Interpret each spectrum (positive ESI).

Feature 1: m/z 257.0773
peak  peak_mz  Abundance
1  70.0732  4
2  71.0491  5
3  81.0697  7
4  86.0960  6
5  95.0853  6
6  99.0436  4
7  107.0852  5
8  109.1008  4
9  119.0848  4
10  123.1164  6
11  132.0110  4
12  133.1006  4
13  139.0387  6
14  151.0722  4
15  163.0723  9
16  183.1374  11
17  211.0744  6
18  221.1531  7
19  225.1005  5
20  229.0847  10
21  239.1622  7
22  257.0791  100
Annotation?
Small ions: 139.0387 C7H7O3+, 133.1006 C10H13+, 119.0848 C9H11+, 107.0852 C8H11+, 99.0436 C5H7O2+, 95.0853 C7H11+, 81.0697 C6H9+, 71.0491 C4H7O+. Elutes at 203 s.

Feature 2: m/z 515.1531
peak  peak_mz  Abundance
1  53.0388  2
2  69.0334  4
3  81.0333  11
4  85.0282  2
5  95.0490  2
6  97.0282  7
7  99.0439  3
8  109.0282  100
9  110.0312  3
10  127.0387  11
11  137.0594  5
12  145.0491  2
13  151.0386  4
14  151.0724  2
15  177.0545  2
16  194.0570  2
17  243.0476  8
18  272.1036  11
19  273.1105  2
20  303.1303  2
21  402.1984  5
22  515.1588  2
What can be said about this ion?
Small ions: 137.0594 C8H9O2+, 127.0387 C6H7O3+, 109.0282 C6H5O2+, 97.0282 C5H5O2+, 81.0333 C5H5O+. Elutes at 203 s.

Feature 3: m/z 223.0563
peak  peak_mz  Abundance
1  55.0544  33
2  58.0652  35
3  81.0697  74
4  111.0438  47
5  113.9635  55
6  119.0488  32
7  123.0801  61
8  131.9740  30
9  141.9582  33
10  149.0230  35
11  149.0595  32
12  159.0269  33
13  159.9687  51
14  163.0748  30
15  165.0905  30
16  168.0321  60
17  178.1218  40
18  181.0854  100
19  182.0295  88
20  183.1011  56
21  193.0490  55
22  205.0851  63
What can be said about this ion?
Ion formula probably C9H12NaO5+. A better scan would help confirm this. Elutes at 205 s.

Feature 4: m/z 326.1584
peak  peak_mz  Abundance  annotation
1  62.0602  11
2  69.0698  10  C5H9+
3  81.0334  19  C5H5O+
4  81.0697  54  C6H9+
5  86.0961  12
6  95.0854  19  C7H11+
7  99.0803  100  C6H11O+
8  123.0438  27  C7H7O2+
9  123.0802  11  C8H11O+
10  141.0909  20  C8H13O2+ (loss of C8H11NO4)
11  151.0388  12  C8H7O3+ (loss of C8H17NO3)
12  151.0865  12
13  167.0336  13  C8H7O4+ (loss of C8H17NO2)
14  169.0494  35  C8H9O4+ (loss of C8H15NO2)
15  179.0812  26
16  193.0494  10  C10H9O4+ (loss of C6H15NO2)
17  195.0272  16
18  197.0919  14
19  262.1183  41
20  280.1284  22
21  308.1238  20  C16H20O6+•
22  309.1294  11
Best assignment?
Tentatively 11-Hydroxycurvularin, CC1CCCC(O)CC(=O)c2c(O)cc(O)cc2CC(=O)O1 (C16H20O6, [M+NH4]+). (p = 0.51). Elutes at 205 s.
Possible structures for C16H20O6 [M+NH4]+ (probability): 11-Hydroxycurvularin, CC1CCCC(O)CC(=O)c2c(O)cc(O)cc2CC(=O)O1: 0.51; Sumalactone A, CC(O)CC1CCCC(=O)c2c(O)cc(O)cc2CC(=O)O1: 0.04; Curvulone C, CC1CCCC(CC(=O)c2c(O)cc(O)cc2CC(=O)O)O1: 0.03; something else: 0.42

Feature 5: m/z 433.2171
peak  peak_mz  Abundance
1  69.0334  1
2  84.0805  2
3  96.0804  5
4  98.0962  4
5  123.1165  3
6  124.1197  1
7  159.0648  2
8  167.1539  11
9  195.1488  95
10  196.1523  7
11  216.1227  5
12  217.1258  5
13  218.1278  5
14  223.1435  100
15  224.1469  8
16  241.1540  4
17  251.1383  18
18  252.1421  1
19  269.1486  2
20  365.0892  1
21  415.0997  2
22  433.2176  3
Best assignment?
Small ions: 167.1539 C10H19N2+. Candidate ion formulas, none certain: C20H37N2O4S2+ 0.12. Elutes at 206 s.

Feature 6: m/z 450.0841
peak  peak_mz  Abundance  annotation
1  74.0058  4  C2H4NS+
2  74.0235  2
3  84.0443  3
4  116.0162  10  C4H6NOS+
5  120.0110  4
6  120.9952  9  C3H5O3S+
7  122.0268  17  C3H8NO2S+
8  130.0497  5  C5H8NO3+
9  130.0646  3
10  144.0805  5  C10H10N+
11  162.0216  100  C5H8NO3S+
12  163.0249  3
13  164.0371  7  C5H10NO3S+
14  188.0550  2
15  188.0705  6  C11H10NO2+
16  205.0967  2
17  247.0599  4
18  287.0549  3
19  289.0699  7  C15H13O6+ (loss of C5H7NO3S)
20  319.0262  8  C15H11O6S+ (loss of C5H9NO3)
21  321.0410  3
22  414.2247  2
Which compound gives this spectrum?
Ion formula probably C20H20NO9S+. This ion alone may not settle the call. (p = 0.90). Elutes at 207 s.

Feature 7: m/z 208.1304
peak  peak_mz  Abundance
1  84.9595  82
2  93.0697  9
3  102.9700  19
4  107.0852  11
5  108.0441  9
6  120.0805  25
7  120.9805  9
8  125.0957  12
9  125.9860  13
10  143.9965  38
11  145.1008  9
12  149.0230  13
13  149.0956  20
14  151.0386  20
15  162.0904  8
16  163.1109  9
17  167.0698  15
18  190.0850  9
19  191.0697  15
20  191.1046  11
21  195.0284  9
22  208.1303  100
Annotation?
Composition C10H19NNaO2+; not identified further. This ion alone may not settle the call. Elutes at 208 s.

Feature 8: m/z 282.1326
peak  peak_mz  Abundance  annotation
1  69.0698  22  C5H9+
2  81.0697  20  C6H9+
3  83.0853  21  C6H11+ (loss of C8H9NO5)
4  95.0853  20  C7H11+ (loss of C7H9NO5)
5  97.1010  16  C7H13+ (loss of C7H7NO5)
6  100.0391  17  C4H6NO2+ (loss of C10H14O3)
7  111.0801  52  C7H11O+ (loss of C7H9NO4)
8  126.0546  23  C6H8NO2+ (loss of C8H12O3)
9  178.0858  84  C10H12NO2+ (loss of C4H8O3)
10  188.0547  23  C7H10NO5+ (loss of C7H10)
11  193.0492  35  C10H9O4+ (loss of C4H11NO)
12  194.1153  22
13  204.1014  38  C12H14NO2+ (loss of C2H6O3)
14  217.0493  29
15  220.0962  22  C12H14NO3+ (loss of C2H6O2)
16  222.1118  69  C12H16NO3+ (loss of C2H4O2)
17  235.0594  19
18  238.1066  25  C12H16NO4+ (loss of C2H4O)
19  258.0911  100
20  259.0943  21
21  263.0867  19
22  282.1328  28  C14H20NO5+ precursor
Best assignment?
C14H20NO5+; most likely C14H19NO5 as [M+H]+. No structure assigned. (p = 0.92). Elutes at 208 s.

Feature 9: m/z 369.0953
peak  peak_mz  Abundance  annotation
1  120.0804  8
2  151.0387  10  C8H7O3+
3  235.0756  7  C16H11O2+ (loss of C4H6O5)
4  263.0703  11  C17H11O3+ (loss of C3H6O4)
5  265.0854  7  C17H13O3+ (loss of C3H4O4)
6  275.0691  10  C18H11O3+ (loss of C2H6O4)
7  281.0795  15  C17H13O4+ (loss of C3H4O3)
8  291.0637  18  C18H11O4+ (loss of C2H6O3)
9  292.0724  11  C18H12O4+•
10  295.0964  11  C18H15O4+ (loss of C2H2O3)
11  307.0949  8  C19H15O4+ (loss of CH2O3)
12  308.0638  11
13  309.0745  36  C18H13O5+ (loss of C2H4O2)
14  319.0584  21  C19H11O5+ (loss of CH6O2)
15  323.0898  45  C19H15O5+ (loss of CH2O2)
16  333.0750  20  C20H13O5+ (loss of 2 H2O)
17  336.0619  8
18  337.0681  11
19  341.1006  7  C19H17O6+ (loss of CO)
20  351.0852  100  C20H15O6+ (loss of H2O)
21  352.0817  19
22  369.0967  84  C20H17O7+ precursor
Best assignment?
C20H17O7+; most likely C20H16O7 as [M+H]+. No structure assigned. (p = 0.85). Elutes at 209 s.

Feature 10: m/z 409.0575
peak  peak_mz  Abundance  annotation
1  86.0962  4
2  116.0703  4
3  120.0805  9
4  136.0753  4
5  203.0692  5  C12H11O3+
6  215.1383  5
7  231.0646  13  C13H11O4+ (loss of C5H6O5S)
8  259.0597  10  C14H11O5+ (loss of C4H6O4S)
9  275.0348  5
10  283.0597  4
11  287.0545  43  C15H11O6+ (loss of C3H6O3S)
12  288.0618  56  C15H12O6+•
13  289.0680  10
14  291.0314  43  C14H11O5S+ (loss of C4H6O4)
15  292.0346  5
16  303.0313  8  C15H11O5S+ (loss of C3H6O4)
17  319.0261  100  C15H11O6S+ (loss of C3H6O3)
18  320.0317  24
19  321.0415  14  C15H13O6S+ (loss of C3H4O3)
20  345.0415  14  C17H13O6S+ (loss of CH2O2 + H2O)
21  363.0522  18  C17H15O7S+ (loss of CH2O2)
22  409.0564  84  C18H17O9S+ precursor
What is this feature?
C18H17O9S+; most likely C18H16O9S as [M+H]+. No structure assigned. (p = 0.88). Elutes at 210 s.

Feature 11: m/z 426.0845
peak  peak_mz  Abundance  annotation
1  124.0391  22
2  136.0616  20
3  140.0703  8
4  184.0732  7
5  231.0647  12  C13H11O4+ (loss of C5H9NO5S)
6  251.1384  10
7  259.0600  11  C14H11O5+ (loss of C4H9NO4S)
8  287.0545  60  C15H11O6+ (loss of C3H9NO3S)
9  288.0615  35  C15H12O6+•
10  289.0696  8  C15H13O6+ (loss of C3H7NO3S)
11  291.0314  33  C14H11O5S+ (loss of C4H9NO4)
12  299.0903  7  C17H15O5+ (loss of CH5NO4S)
13  303.0315  10  C15H11O5S+ (loss of C3H9NO4)
14  303.0855  12  C16H15O6+ (loss of C2H5NO3S)
15  319.0262  100  C15H11O6S+ (loss of C3H9NO3)
16  320.0298  13
17  345.0416  30  C17H13O6S+ (loss of CH7NO3)
18  363.0517  13  C17H15O7S+ (loss of CH5NO2)
19  365.0641  7
20  391.0457  7
21  407.0753  8
22  409.0538  21
What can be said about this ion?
Ion formula probably C18H20NO9S+. This ion alone may not settle the call. (p = 0.81). Elutes at 210 s.

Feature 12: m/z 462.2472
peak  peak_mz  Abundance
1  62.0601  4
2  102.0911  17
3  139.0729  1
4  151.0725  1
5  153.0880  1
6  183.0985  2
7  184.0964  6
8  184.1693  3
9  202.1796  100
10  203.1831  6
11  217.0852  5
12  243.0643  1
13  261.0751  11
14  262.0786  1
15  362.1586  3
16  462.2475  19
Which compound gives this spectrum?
Candidate ion formulas, none certain: C25H36NO7+ 0.86. Under C25H36NO7+: fragment formulas: 261.0751 C14H13O5+, 217.0852 C13H13O3+, 202.1796 C11H24NO2+, 184.0964 C9H14NO3+. Elutes at 210 s.

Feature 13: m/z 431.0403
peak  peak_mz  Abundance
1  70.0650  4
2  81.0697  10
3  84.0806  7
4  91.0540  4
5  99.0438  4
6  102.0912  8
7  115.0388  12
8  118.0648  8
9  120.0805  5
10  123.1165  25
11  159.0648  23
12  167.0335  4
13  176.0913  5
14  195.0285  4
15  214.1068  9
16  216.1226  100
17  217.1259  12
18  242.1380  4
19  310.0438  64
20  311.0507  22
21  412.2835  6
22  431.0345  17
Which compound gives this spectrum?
Composition C18H16NaO9S+; not identified further. This ion alone may not settle the call. Elutes at 210 s.

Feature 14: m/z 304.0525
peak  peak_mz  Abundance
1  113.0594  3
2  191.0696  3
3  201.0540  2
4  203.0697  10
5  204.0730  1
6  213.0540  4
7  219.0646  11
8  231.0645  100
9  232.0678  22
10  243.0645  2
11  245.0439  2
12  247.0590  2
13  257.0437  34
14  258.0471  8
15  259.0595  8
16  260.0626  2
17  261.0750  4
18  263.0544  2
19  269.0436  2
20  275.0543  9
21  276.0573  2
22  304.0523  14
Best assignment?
Ion formula probably C15H11O7+. The selected precursor is its M+1 isotope peak. (p = 0.78). Elutes at 212 s.

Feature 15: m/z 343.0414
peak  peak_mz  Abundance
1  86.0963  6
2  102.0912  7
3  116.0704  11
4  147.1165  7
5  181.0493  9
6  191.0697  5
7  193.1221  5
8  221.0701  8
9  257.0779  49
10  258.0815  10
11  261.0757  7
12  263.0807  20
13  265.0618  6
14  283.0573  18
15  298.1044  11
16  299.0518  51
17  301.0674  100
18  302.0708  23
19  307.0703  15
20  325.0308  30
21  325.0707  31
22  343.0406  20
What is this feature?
C15H12NaO8+; most likely C15H12O8 as [M+Na]+. No structure assigned. Some main peaks are unassigned, so the spectrum may be mixed. Elutes at 213 s.

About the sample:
Organism: Alternaria
Acquired on: Q Exactive
Run details: extract: ethyl acetate; material: fungal culture extract; method: C18 reverse phase, positive ESI, Q Exactive; time: 3 weeks
Project: Chemical and Genetic Fungal Diversity
Keywords: LCMS, ALTERNARIA
